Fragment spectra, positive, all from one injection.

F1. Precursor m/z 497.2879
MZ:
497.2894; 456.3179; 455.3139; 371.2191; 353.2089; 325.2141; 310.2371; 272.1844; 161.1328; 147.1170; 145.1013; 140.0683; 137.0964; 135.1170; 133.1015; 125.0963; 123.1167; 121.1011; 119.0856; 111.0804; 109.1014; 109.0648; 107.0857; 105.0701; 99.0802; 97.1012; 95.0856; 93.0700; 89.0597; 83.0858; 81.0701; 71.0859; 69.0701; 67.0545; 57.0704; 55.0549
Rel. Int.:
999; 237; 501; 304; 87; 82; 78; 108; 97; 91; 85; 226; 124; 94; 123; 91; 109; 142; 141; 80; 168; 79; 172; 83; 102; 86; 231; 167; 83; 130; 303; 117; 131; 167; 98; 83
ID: Likely formula C28H42O6 ([M+Na]+, ion C28H42NaO6+). This scan alone may not settle the call. (p = 0.79). Retention time: 277 s.
Peak formulas, by exact mass: 55.0549 C4H7+; 57.0704 C4H9+; 67.0545 C5H7+; 69.0701 C5H9+; 71.0859 C5H11+; 81.0701 C6H9+; 83.0858 C6H11+; 93.0700 C7H9+; 95.0856 C7H11+; 97.1012 C7H13+; 99.0802 C6H11O+; 105.0701 C8H9+; 107.0857 C8H11+; 109.0648 C7H9O+; 109.1014 C8H13+; 111.0804 C7H11O+; 119.0856 C9H11+; 123.1167 C9H15+; 125.0963 C8H13O+; 133.1015 C10H13+; 135.1170 C10H15+; 137.0964 C9H13O+; 145.1013 C11H13+; 147.1170 C11H15+; 161.1328 C12H17+; 325.2141 C20H30NaO2+; 353.2089 C21H30NaO3+; 371.2191 C21H32NaO4+; 497.2894 C28H42NaO6+ (precursor)

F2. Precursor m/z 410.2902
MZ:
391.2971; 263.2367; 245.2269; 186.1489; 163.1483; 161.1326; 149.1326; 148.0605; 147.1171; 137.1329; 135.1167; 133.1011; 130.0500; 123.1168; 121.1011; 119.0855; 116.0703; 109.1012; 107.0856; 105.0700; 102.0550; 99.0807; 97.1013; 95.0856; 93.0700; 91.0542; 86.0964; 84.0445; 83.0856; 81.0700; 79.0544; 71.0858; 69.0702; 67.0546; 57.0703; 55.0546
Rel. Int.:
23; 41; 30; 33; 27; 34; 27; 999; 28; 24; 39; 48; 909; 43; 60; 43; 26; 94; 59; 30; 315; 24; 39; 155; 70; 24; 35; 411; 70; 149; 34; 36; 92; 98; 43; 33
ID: Likely formula C23H39NO5 ([M+H]+, ion C23H40NO5+). Likely class: Carboxylic acids and derivatives. (p = 0.96). Retention time: 277 s.
Peak formulas, by exact mass: 57.0703 C4H9+; 67.0546 C5H7+; 69.0702 C5H9+; 81.0700 C6H9+; 83.0856 C6H11+; 84.0445 C4H6NO+; 93.0700 C7H9+; 95.0856 C7H11+; 102.0550 C4H8NO2+; 107.0856 C8H11+; 109.1012 C8H13+; 119.0855 C9H11+; 123.1168 C9H15+; 130.0500 C5H8NO3+; 133.1011 C10H13+; 148.0605 C5H10NO4+; 263.2367 C18H31O+

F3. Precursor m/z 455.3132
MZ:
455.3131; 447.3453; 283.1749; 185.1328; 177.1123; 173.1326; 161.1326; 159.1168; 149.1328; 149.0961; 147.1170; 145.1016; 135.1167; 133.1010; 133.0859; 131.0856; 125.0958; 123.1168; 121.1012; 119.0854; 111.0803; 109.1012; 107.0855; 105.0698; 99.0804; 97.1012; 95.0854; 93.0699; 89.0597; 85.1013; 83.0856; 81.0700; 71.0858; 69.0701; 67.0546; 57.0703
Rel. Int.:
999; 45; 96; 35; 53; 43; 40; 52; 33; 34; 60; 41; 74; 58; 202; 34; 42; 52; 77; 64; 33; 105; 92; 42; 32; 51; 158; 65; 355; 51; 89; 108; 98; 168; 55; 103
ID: Best ion formula, uncertain: C29H43O4+. This scan alone may not settle the call. (p = 0.65). Retention time: 278 s.
Peak formulas, by exact mass: 57.0703 C4H9+; 67.0546 C5H7+; 69.0701 C5H9+; 71.0858 C5H11+; 81.0700 C6H9+; 83.0856 C6H11+; 85.1013 C6H13+; 93.0699 C7H9+; 95.0854 C7H11+; 97.1012 C7H13+; 99.0804 C6H11O+; 105.0698 C8H9+; 107.0855 C8H11+; 109.1012 C8H13+; 111.0803 C7H11O+; 119.0854 C9H11+; 123.1168 C9H15+; 125.0958 C8H13O+; 131.0856 C10H11+; 133.1010 C10H13+; 135.1167 C10H15+; 145.1016 C11H13+; 147.1170 C11H15+; 149.0961 C10H13O+; 149.1328 C11H17+; 159.1168 C12H15+; 161.1326 C12H17+; 173.1326 C13H17+; 185.1328 C14H17+; 455.3131 C29H43O4+ (precursor)

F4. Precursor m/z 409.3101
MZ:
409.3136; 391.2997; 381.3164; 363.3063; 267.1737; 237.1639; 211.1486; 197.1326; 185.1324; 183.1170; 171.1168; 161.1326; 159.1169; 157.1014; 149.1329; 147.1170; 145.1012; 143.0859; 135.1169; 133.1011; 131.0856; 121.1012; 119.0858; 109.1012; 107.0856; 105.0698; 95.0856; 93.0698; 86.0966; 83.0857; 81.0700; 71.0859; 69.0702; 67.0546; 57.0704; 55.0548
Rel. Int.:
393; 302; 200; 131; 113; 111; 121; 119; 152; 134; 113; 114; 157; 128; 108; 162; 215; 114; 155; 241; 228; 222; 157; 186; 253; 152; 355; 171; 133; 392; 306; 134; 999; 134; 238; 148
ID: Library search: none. Formula: undetermined. Neutral losses: H2O to 391.2997, CO to 381.3164, CH2O2 to 363.3063. Low-mass fragments fit 171.1168 C13H15+, 161.1326 C12H17+, 159.1169 C12H15+, 157.1014 C12H13+, 149.1329 C11H17+, 147.1170 C11H15+, 145.1012 C11H13+, 143.0859 C11H11+, 135.1169 C10H15+, 133.1011 C10H13+, 131.0856 C10H11+, 119.0858 C9H11+, 109.1012 C8H13+, 107.0856 C8H11+, 105.0698 C8H9+, 95.0856 C7H11+, 93.0698 C7H9+, 86.0966 C5H12N+, 83.0857 C6H11+, 81.0700 C6H9+, 71.0859 C5H11+, 69.0702 C5H9+, 67.0546 C5H7+, 57.0704 C4H9+, 55.0548 C4H7+. Retention time: 291 s.

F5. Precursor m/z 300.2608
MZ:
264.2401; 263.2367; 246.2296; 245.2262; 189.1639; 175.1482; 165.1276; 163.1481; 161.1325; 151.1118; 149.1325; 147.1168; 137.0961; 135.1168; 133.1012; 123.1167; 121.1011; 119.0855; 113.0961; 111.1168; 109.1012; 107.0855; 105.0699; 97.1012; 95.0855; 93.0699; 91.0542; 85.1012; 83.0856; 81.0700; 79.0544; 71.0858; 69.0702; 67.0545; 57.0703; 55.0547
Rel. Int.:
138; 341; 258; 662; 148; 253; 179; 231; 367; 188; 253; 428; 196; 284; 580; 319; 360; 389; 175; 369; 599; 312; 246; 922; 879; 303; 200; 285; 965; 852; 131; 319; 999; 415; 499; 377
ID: Likely formula C18H34O3 ([M+H]+, ion C18H35O3+). What was isolated is the M+1 isotope of that ion. (p = 0.74). Retention time: 292 s.

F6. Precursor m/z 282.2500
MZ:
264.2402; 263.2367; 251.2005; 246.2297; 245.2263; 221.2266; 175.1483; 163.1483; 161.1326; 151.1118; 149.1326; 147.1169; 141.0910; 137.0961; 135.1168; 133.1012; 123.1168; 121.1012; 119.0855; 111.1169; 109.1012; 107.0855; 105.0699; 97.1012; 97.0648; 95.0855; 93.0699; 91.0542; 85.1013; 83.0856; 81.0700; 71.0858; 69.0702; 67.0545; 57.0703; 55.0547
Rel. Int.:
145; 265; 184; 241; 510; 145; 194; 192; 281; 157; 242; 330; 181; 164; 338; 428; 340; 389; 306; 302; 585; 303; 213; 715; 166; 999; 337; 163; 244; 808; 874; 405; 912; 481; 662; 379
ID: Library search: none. Formula: undetermined. Neutral losses: H2O to 264.2402. Low-mass fragments fit 85.1013 C6H13+, 81.0700 C6H9+, 71.0858 C5H11+, 69.0702 C5H9+, 67.0545 C5H7+, 57.0703 C4H9+, 55.0547 C4H7+. Retention time: 292 s.

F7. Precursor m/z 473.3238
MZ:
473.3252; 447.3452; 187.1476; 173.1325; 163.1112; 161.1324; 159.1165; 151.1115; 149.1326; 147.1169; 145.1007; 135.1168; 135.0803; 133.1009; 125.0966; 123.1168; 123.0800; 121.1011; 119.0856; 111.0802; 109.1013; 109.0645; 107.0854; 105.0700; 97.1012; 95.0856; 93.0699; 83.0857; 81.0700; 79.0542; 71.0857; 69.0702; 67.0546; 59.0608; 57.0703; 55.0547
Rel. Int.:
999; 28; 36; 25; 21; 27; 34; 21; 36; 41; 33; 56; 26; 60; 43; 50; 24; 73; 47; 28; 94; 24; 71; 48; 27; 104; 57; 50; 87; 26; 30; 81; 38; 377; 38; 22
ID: Best ion formula, uncertain: C29H45O5+. This scan alone may not settle the call. (p = 0.81). Retention time: 295 s.
Peak formulas, by exact mass: 55.0547 C4H7+; 57.0703 C4H9+; 67.0546 C5H7+; 69.0702 C5H9+; 71.0857 C5H11+; 79.0542 C6H7+; 81.0700 C6H9+; 83.0857 C6H11+; 93.0699 C7H9+; 95.0856 C7H11+; 97.1012 C7H13+; 105.0700 C8H9+; 107.0854 C8H11+; 109.0645 C7H9O+; 109.1013 C8H13+; 111.0802 C7H11O+; 119.0856 C9H11+; 123.0800 C8H11O+; 123.1168 C9H15+; 125.0966 C8H13O+; 133.1009 C10H13+; 135.0803 C9H11O+; 135.1168 C10H15+; 145.1007 C11H13+; 147.1169 C11H15+; 149.1326 C11H17+; 151.1115 C10H15O+; 159.1165 C12H15+; 161.1324 C12H17+; 163.1112 C11H15O+; 173.1325 C13H17+; 187.1476 C14H19+; 473.3252 C29H45O5+ (precursor)

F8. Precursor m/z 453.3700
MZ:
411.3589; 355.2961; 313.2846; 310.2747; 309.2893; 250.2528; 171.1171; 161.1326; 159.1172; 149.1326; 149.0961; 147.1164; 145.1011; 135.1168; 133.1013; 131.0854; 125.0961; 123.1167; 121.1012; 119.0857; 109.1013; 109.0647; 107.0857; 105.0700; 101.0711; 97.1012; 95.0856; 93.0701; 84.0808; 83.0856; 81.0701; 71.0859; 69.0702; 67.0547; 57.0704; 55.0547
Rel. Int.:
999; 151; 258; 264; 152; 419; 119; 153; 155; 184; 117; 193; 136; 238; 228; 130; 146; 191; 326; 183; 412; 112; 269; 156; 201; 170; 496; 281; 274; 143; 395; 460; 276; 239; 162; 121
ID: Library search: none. Formula candidates: C26H49N2O4+ 0.27. Neutral losses: C2H2O to 411.3589. Low-mass fragments fit 171.1171 C13H15+, 161.1326 C12H17+, 159.1172 C12H15+, 149.1326 C11H17+, 149.0961 C10H13O+, 147.1164 C11H15+, 145.1011 C11H13+, 135.1168 C10H15+, 133.1013 C10H13+, 131.0854 C10H11+, 125.0961 C8H13O+, 123.1167 C9H15+, 119.0857 C9H11+, 109.1013 C8H13+, 107.0857 C8H11+, 105.0700 C8H9+, 101.0711 C4H9N2O+, 97.1012 C7H13+, 95.0856 C7H11+, 93.0701 C7H9+, 84.0808 C5H10N+, 83.0856 C6H11+, 81.0701 C6H9+, 71.0859 C5H11+, 69.0702 C5H9+, 67.0547 C5H7+, 57.0704 C4H9+, 55.0547 C4H7+. Often a marker: 84.0808 (lysine or pipecolate immonium); isomers are possible. Retention time: 303 s.

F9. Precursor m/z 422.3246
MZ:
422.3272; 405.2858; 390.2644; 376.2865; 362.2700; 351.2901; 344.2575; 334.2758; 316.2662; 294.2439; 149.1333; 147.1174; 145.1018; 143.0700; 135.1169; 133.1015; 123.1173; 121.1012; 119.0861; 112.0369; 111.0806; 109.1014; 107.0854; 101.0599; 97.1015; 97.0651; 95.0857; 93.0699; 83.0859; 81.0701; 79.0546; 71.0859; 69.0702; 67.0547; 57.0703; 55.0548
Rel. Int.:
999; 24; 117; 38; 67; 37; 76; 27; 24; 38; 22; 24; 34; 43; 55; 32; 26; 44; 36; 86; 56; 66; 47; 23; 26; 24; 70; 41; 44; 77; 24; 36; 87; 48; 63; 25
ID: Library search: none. Formula: undetermined. Low-mass fragments fit 149.1333 C11H17+, 147.1174 C11H15+, 145.1018 C11H13+, 135.1169 C10H15+, 133.1015 C10H13+, 123.1173 C9H15+, 119.0861 C9H11+, 111.0806 C7H11O+, 109.1014 C8H13+, 107.0854 C8H11+, 101.0599 C5H9O2+, 97.1015 C7H13+, 97.0651 C6H9O+, 95.0857 C7H11+, 93.0699 C7H9+, 83.0859 C6H11+, 81.0701 C6H9+, 79.0546 C6H7+, 71.0859 C5H11+, 69.0702 C5H9+, 67.0547 C5H7+, 57.0703 C4H9+, 55.0548 C4H7+. Retention time: 303 s.

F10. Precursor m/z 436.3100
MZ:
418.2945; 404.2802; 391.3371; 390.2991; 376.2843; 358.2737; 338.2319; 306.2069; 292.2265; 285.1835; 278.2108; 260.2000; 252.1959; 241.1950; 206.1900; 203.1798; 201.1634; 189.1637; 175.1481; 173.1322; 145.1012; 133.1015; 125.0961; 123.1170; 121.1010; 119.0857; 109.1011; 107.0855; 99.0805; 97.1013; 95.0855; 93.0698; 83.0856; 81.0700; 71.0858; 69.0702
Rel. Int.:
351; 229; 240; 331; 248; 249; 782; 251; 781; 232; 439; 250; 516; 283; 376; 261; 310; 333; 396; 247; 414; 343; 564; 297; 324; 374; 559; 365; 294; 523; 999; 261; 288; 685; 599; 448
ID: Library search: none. Formula: undetermined. Low-mass fragments fit 173.1322 C13H17+, 145.1012 C11H13+, 133.1015 C10H13+, 125.0961 C8H13O+, 123.1170 C9H15+, 119.0857 C9H11+, 109.1011 C8H13+, 107.0855 C8H11+, 99.0805 C6H11O+, 97.1013 C7H13+, 95.0855 C7H11+, 93.0698 C7H9+, 83.0856 C6H11+, 81.0700 C6H9+, 71.0858 C5H11+, 69.0702 C5H9+. Retention time: 307 s.

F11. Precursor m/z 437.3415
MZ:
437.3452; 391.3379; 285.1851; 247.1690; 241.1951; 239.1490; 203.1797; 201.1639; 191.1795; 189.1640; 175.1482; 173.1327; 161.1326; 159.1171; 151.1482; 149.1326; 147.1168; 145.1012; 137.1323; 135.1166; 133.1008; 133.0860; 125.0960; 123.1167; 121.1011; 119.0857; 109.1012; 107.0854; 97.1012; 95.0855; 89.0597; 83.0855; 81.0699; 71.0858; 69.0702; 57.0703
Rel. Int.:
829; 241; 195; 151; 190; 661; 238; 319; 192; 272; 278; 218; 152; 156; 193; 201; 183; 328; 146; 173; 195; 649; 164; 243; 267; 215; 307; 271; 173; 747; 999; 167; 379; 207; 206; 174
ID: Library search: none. Formula: undetermined. Neutral losses: CH2O2 to 391.3379. Low-mass fragments fit 173.1327 C13H17+, 161.1326 C12H17+, 159.1171 C12H15+, 151.1482 C11H19+, 149.1326 C11H17+, 147.1168 C11H15+, 145.1012 C11H13+, 137.1323 C10H17+, 135.1166 C10H15+, 133.1008 C10H13+, 133.0860 C6H13O3+, 125.0960 C8H13O+, 123.1167 C9H15+, 119.0857 C9H11+, 109.1012 C8H13+, 107.0854 C8H11+, 97.1012 C7H13+, 95.0855 C7H11+, 89.0597 C4H9O2+, 83.0855 C6H11+, 81.0699 C6H9+, 71.0858 C5H11+, 69.0702 C5H9+, 57.0703 C4H9+. Often a marker: 133.0860 (polyethylene glycol unit), 89.0597 (polyethylene glycol unit); isomers are possible. Retention time: 307 s.

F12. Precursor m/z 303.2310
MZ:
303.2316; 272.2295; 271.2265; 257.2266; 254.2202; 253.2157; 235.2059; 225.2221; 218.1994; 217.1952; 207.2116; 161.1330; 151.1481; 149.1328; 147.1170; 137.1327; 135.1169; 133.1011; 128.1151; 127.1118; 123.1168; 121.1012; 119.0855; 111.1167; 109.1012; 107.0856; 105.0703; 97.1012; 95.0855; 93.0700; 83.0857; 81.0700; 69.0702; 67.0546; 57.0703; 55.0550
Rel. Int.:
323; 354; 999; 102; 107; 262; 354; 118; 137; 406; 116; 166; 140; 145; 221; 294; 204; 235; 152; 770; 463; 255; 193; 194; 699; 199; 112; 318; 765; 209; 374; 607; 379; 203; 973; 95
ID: The ion is C20H31O2+. (p = 1.00). Retention time: 308 s.
Peak formulas, by exact mass: 55.0550 C4H7+; 57.0703 C4H9+; 67.0546 C5H7+; 69.0702 C5H9+; 81.0700 C6H9+; 83.0857 C6H11+; 93.0700 C7H9+; 95.0855 C7H11+; 97.1012 C7H13+; 105.0703 C8H9+; 107.0856 C8H11+; 109.1012 C8H13+; 111.1167 C8H15+; 119.0855 C9H11+; 123.1168 C9H15+; 127.1118 C8H15O+; 133.1011 C10H13+; 135.1169 C10H15+; 137.1327 C10H17+; 147.1170 C11H15+; 149.1328 C11H17+; 151.1481 C11H19+; 161.1330 C12H17+; 207.2116 C15H27+ (C5H4O2 lost); 217.1952 C16H25+ (C4H6O2 lost); 235.2059 C16H27O+ (C4H4O lost); 253.2157 C16H29O2+ (C4H2 lost); 257.2266 C19H29+ (CH2O2 lost); 303.2316 C20H31O2+ (precursor)

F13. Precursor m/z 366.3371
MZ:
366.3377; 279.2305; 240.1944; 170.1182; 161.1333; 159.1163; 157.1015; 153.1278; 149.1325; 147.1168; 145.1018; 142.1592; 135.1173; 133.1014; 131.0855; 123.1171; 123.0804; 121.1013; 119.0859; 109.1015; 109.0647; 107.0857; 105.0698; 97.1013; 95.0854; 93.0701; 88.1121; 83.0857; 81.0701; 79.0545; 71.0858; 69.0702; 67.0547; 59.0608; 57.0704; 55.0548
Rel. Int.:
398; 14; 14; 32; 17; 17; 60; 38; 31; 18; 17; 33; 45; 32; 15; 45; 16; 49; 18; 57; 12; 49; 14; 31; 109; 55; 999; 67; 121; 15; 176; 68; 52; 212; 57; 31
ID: Likely formula C23H43NO2 ([M+H]+, ion C23H44NO2+). (p = 0.82). Retention time: 314 s.
Peak formulas, by exact mass: 57.0704 C4H9+; 67.0547 C5H7+; 69.0702 C5H9+; 71.0858 C5H11+; 81.0701 C6H9+; 83.0857 C6H11+; 88.1121 C5H14N+; 93.0701 C7H9+; 95.0854 C7H11+; 107.0857 C8H11+; 109.1015 C8H13+; 123.1171 C9H15+; 135.1173 C10H15+; 157.1015 C12H13+; 366.3377 C23H44NO2+ (precursor)
Structure candidates for C23H43NO2 [M+H]+, most likely first: N-pentyl-11-[(2S,3R)-3-pentyloxiran-2-yl]undec-9-enamide, CCCCCNC(=O)CCCCCCCC=CCC1OC1CCCCC 0.23; not listed 0.77

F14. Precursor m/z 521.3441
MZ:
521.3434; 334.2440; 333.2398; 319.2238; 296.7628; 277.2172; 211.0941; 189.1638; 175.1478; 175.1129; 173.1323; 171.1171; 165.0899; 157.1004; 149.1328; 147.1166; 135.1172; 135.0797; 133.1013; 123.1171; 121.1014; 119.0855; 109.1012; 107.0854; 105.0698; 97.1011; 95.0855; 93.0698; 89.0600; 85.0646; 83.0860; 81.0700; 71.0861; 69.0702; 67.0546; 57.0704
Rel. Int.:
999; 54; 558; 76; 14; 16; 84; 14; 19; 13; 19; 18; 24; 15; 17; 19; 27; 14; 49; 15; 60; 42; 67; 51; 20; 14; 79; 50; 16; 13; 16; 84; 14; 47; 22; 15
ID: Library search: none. Formula candidates: C28H50NaO7+ 0.16. Low-mass fragments fit 133.1013 C10H13+, 119.0855 C9H11+, 109.1012 C8H13+, 107.0854 C8H11+, 95.0855 C7H11+, 93.0698 C7H9+, 81.0700 C6H9+, 69.0702 C5H9+. Retention time: 314 s.

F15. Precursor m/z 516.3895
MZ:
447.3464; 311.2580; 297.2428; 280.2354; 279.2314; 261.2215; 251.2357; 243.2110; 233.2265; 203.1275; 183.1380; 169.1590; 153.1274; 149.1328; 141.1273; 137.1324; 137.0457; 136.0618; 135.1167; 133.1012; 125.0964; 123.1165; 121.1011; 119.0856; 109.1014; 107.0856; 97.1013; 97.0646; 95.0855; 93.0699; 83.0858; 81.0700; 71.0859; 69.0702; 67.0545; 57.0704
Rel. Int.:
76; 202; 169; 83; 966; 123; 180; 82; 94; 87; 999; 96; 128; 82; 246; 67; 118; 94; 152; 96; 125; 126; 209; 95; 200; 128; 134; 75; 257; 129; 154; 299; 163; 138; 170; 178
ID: Likely formula C28H50O7 ([M+NH4]+, ion C28H54NO7+). (p = 0.84). Retention time: 315 s.
Peak formulas, by exact mass: 57.0704 C4H9+; 67.0545 C5H7+; 69.0702 C5H9+; 71.0859 C5H11+; 81.0700 C6H9+; 83.0858 C6H11+; 93.0699 C7H9+; 95.0855 C7H11+; 97.0646 C6H9O+; 97.1013 C7H13+; 107.0856 C8H11+; 109.1014 C8H13+; 119.0856 C9H11+; 123.1165 C9H15+; 125.0964 C8H13O+; 133.1012 C10H13+; 135.1167 C10H15+; 137.1324 C10H17+; 141.1273 C9H17O+; 149.1328 C11H17+; 153.1274 C10H17O+; 169.1590 C11H21O+; 183.1380 C11H19O2+; 203.1275 C10H19O4+; 233.2265 C17H29+; 243.2110 C18H27+; 261.2215 C18H29O+; 279.2314 C18H31O2+; 297.2428 C18H33O3+; 311.2580 C19H35O3+

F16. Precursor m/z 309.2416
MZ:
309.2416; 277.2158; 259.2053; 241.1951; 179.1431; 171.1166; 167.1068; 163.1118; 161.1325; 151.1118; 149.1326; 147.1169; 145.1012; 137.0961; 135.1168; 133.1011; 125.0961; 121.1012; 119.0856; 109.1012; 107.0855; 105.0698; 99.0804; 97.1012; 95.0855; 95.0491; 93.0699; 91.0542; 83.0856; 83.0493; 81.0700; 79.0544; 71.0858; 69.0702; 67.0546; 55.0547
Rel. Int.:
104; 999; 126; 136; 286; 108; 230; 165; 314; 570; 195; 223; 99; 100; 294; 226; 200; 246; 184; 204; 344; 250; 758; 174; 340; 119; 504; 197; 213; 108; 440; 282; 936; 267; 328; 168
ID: Likely the lipid FA 18:3;O methyl ester (C19H32O3, [M+H]+). (p = 0.74). Retention time: 317 s.
Peak formulas, by exact mass: 55.0547 C4H7+; 67.0546 C5H7+; 69.0702 C5H9+; 71.0858 C5H11+; 79.0544 C6H7+; 81.0700 C6H9+; 83.0493 C5H7O+; 83.0856 C6H11+; 91.0542 C7H7+; 93.0699 C7H9+; 95.0491 C6H7O+; 95.0855 C7H11+; 97.1012 C7H13+; 99.0804 C6H11O+; 105.0698 C8H9+; 107.0855 C8H11+; 109.1012 C8H13+; 119.0856 C9H11+; 125.0961 C8H13O+; 133.1011 C10H13+; 135.1168 C10H15+; 137.0961 C9H13O+; 145.1012 C11H13+; 147.1169 C11H15+; 149.1326 C11H17+; 151.1118 C10H15O+; 161.1325 C12H17+; 163.1118 C11H15O+; 167.1068 C10H15O2+; 179.1431 C12H19O+; 241.1951 C18H25+ (CH8O3 lost); 259.2053 C18H27O+ (CH6O2 lost); 277.2158 C18H29O2+ (CH4O lost); 309.2416 C19H33O3+ (precursor)

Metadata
Source given for the study: environmental samples
Mass spectrometer: Q Exactive
Preparation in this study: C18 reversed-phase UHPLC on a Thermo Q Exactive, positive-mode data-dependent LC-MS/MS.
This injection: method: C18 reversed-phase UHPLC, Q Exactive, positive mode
Dataset: EMP 500 Metabolomics
